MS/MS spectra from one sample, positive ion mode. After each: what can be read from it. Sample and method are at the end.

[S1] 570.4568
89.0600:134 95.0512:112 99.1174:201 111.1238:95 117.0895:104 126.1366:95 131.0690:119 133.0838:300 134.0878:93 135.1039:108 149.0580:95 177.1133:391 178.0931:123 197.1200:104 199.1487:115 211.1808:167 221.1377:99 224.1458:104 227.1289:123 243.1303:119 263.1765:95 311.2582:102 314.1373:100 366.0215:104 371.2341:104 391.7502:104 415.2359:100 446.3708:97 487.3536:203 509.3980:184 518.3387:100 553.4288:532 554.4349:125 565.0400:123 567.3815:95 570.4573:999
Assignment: Neutral losses: NH3 to 553.4288. Fragments with one fitting formula: 99.1174 C7H15+, 89.0600 C4H9O2+. Eluted at 408 s.

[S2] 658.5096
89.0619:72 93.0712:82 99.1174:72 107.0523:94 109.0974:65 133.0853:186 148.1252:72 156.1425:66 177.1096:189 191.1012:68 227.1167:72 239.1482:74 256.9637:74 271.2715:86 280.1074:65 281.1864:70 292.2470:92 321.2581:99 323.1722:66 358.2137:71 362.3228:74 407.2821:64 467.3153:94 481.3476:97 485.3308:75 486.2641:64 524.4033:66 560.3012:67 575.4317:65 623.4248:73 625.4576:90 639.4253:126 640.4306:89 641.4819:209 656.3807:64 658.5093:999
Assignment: Best ion formula, uncertain: C33H72NO11+. Eluted at 409 s.

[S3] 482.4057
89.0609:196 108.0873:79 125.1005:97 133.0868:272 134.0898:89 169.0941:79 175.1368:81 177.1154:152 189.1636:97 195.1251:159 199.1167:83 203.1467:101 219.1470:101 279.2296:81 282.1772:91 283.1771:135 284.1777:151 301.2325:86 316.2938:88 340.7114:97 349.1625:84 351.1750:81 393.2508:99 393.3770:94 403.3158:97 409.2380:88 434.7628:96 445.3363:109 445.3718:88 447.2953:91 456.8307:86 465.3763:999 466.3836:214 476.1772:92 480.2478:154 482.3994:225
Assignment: Composition C25H56NO7+; not identified further. This scan alone may not settle the call. Eluted at 411 s.

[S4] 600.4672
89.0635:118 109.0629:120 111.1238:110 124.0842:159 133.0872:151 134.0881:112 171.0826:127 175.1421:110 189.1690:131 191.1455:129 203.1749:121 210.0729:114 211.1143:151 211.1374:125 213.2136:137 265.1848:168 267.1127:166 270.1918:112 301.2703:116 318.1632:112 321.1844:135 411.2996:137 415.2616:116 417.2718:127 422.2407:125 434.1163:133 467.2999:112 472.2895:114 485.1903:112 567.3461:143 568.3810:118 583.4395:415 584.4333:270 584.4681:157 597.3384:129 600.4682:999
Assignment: Composition C30H66NO10+; not identified further. This scan alone may not settle the call. Eluted at 412 s.

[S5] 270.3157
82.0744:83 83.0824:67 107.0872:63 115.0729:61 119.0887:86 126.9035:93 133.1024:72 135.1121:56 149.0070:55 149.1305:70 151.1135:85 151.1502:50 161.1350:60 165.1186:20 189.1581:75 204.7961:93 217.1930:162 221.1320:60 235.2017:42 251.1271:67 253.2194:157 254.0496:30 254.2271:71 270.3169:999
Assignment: Best ion formula, uncertain: C18H40N+. Eluted at 413 s.

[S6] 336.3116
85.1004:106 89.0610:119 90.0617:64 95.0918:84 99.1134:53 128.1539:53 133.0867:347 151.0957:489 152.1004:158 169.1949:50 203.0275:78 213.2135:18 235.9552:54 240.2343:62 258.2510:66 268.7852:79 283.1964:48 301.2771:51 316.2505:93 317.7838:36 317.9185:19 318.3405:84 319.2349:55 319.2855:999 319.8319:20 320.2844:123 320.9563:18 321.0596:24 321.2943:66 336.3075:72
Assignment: [M+NH4]+ of C18H38O4; a weak lead is Triethylene Glycol Monododecyl Ether, CCCCCCCCCCCCOCCOCCOCCO or something close to it. This scan alone may not settle the call. Estimated probability 0.69. Eluted at 416 s.
Assigned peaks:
- 85.1004 = C6H13+
- 151.0957 = C6H15O4+ (loss of C12H27N)
- 169.1949 = C12H25+ (loss of C6H17NO4)
- 319.2855 = C18H39O4+ (loss of NH3)
- 336.3075 = precursor
Possible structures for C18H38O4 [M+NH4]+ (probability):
- Triethylene Glycol Monododecyl Ether, CCCCCCCCCCCCOCCOCCOCCO 27%
- other 73%

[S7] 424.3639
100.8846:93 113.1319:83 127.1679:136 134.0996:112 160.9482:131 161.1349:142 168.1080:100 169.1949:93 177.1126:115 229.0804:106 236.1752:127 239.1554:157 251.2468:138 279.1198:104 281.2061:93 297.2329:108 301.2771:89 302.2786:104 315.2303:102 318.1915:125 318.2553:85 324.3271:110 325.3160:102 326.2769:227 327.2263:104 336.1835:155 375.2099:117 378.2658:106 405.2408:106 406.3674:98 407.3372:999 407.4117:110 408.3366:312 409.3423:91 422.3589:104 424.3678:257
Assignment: Best ion formula, uncertain: C22H50NO6+. This scan alone may not settle the call. Some main peaks are unassigned, so the spectrum may be mixed. Eluted at 416 s.

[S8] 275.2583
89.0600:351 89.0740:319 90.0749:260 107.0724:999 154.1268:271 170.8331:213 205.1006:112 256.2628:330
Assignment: Best ion formula, uncertain: C16H35O3+. Some main peaks are unassigned, so the spectrum may be mixed. Eluted at 416 s.

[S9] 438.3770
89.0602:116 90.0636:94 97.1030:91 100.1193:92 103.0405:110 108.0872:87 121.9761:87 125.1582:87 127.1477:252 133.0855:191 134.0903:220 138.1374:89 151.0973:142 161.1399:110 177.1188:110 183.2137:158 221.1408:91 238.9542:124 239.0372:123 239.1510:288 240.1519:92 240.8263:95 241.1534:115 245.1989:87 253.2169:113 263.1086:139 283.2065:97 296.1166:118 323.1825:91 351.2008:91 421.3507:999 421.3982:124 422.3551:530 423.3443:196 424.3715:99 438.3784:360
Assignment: Neutral losses: NH3 to 421.3507. Fragments with one fitting formula: 161.1399 C6H17N4O+, 127.1477 C9H19+, 89.0602 C4H9O2+. Eluted at 417 s.

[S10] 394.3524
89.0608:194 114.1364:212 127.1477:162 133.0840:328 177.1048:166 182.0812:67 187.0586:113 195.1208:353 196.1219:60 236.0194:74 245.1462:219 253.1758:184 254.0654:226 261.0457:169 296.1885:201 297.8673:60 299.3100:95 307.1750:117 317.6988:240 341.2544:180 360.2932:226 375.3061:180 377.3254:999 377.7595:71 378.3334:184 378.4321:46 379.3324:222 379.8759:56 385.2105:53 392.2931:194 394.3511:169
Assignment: Best ion formula, uncertain: C21H48NO5+. This scan alone may not settle the call. Eluted at 417 s.

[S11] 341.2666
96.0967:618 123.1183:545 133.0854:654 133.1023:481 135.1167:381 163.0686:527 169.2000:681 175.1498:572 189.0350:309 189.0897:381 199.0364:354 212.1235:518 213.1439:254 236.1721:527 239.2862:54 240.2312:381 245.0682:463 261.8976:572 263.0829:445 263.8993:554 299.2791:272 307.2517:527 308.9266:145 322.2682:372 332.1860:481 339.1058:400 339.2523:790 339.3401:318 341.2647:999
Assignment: Best ion formula, uncertain: C18H38NaO4+. This ion alone may not settle the call. Some main peaks are unassigned, so the spectrum may be mixed. Eluted at 417 s.

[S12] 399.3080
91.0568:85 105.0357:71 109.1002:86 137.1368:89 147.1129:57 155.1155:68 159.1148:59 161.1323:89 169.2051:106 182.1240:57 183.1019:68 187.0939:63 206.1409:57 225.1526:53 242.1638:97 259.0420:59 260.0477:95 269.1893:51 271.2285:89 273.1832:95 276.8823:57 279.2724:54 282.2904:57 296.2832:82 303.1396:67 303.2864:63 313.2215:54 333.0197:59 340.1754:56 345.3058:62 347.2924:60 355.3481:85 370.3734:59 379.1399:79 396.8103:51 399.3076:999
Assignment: Best ion formula, uncertain: C21H44NaO5+. This ion alone may not settle the call. Eluted at 418 s.

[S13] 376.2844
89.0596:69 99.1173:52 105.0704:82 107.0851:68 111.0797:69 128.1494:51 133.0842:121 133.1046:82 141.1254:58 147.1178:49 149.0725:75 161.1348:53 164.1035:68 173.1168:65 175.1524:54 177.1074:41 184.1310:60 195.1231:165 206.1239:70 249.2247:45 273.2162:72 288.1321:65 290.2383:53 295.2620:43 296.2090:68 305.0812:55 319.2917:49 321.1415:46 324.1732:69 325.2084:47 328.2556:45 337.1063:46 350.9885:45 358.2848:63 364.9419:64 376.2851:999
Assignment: Best ion formula, uncertain: C23H38NO3+. Eluted at 422 s.

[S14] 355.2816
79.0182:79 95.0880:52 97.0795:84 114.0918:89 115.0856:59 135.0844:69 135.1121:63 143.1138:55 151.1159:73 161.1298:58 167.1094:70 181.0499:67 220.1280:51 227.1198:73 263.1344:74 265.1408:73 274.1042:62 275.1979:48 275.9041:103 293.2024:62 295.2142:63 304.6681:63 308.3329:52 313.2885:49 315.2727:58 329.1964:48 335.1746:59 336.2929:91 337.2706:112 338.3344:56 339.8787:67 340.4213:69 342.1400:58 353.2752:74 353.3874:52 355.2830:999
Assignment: Best ion formula, uncertain: C19H40NaO4+. This ion alone may not settle the call. Eluted at 423 s.

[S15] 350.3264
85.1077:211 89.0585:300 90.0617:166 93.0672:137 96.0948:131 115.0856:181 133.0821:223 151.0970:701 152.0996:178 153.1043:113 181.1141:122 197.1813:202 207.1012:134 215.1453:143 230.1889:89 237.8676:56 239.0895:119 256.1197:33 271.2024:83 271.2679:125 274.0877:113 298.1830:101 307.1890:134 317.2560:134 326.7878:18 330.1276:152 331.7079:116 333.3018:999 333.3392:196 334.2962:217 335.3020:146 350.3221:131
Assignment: Best ion formula, uncertain: C19H44NO4+. Some main peaks are unassigned, so the spectrum may be mixed. Eluted at 423 s.

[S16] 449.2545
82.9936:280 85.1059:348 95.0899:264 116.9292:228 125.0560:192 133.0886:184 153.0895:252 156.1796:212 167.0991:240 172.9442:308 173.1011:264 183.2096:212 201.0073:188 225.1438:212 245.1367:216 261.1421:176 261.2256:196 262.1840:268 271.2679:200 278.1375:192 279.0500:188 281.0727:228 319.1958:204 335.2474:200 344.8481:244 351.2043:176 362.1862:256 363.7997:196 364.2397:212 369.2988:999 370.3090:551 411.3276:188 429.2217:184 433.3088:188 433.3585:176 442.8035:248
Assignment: Best ion formula, uncertain: C20H42NaO7S+. Some main peaks are unassigned, so the spectrum may be mixed. Eluted at 423 s.

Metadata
Sample origin: Homo sapiens
Mass spectrometer: maXis
Material: skin swab
Clinical group: healthy
Method: C18 reverse phase, ESI positive, maXis
Extract: ethanol-water (1:1)
Data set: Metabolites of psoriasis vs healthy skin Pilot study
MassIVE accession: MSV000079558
